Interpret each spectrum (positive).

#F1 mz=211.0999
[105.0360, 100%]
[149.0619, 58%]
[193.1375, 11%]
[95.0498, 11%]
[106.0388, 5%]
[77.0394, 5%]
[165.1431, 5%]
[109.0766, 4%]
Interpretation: Formula candidates: C8H19O4S+ (70% of fragment height). Eluted at 115 s.

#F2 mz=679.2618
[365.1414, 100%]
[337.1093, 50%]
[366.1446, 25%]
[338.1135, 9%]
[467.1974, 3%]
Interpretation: Formula candidates: C33H43O15+ (97% of fragment height). Eluted at 118 s.

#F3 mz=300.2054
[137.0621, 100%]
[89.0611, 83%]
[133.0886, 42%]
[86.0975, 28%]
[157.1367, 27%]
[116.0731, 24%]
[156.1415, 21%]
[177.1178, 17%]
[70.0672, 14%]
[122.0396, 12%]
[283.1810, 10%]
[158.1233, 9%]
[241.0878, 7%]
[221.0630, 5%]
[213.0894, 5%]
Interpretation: Tentative composition C12H30NO7+. This scan alone may not settle the call. Much of the strong signal is not assigned to this ion. Eluted at 124 s.

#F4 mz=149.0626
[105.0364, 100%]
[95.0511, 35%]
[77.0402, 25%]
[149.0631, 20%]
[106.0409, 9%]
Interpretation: Small ions: 95.0511 C6H7O+. Formula candidates: C6H13O2S+ (82% of fragment height). Eluted at 129 s.

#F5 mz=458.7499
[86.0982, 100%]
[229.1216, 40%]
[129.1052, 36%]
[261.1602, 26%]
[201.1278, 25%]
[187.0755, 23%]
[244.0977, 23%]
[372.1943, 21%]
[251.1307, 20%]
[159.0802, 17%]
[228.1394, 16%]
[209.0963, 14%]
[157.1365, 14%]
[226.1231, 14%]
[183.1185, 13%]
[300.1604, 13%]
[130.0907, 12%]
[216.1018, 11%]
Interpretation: Small ions: 86.0982 C5H12N+. Often a marker: 86.0982 (leucine or isoleucine immonium); isomers are possible. Eluted at 137 s.

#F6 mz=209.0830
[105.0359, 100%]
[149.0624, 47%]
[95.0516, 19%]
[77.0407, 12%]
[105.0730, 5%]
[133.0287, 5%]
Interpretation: Losses from the precursor: C2H4O2 to 149.0624, C5H8O4 to 77.0407. Formula candidates: C8H17O4S+ (77% of fragment height). Eluted at 141 s.

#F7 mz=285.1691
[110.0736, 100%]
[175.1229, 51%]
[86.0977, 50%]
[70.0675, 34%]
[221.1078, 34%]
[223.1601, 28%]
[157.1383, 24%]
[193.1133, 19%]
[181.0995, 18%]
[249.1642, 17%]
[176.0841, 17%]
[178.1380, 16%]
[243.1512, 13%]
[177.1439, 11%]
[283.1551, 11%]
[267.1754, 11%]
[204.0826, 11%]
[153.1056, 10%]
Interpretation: Small ions: 86.0977 C5H12N+. Often a marker: 86.0977 (leucine or isoleucine immonium); isomers are possible. Eluted at 141 s.

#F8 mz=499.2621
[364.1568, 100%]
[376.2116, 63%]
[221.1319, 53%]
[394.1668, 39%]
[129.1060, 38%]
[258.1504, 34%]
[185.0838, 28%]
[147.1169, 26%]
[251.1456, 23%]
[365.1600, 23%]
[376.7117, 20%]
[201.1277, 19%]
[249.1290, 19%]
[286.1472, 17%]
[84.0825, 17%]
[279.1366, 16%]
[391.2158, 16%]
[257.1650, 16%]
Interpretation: Tentative composition C20H35N8O7+. This spectrum alone may not be enough to confirm it. Eluted at 147 s.
Peak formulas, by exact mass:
- 84.0825 C5H10N+
- 147.1169 C11H15+
- 201.1277 C14H17O+
- 257.1650 C16H21N2O+
- 364.1568 C11H22N7O7+
- 391.2158 C16H31N4O7+

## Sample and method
Source: Homo sapiens
Mass spectrometer: maXis
Study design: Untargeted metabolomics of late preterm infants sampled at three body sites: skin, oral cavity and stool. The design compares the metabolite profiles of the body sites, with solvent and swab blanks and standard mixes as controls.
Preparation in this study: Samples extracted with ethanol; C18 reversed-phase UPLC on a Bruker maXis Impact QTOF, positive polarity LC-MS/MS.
Sample: clinical group: healthy late preterm infant; method: C18 RP-UPLC maXis Impact positive mode; material: oral cavity swab
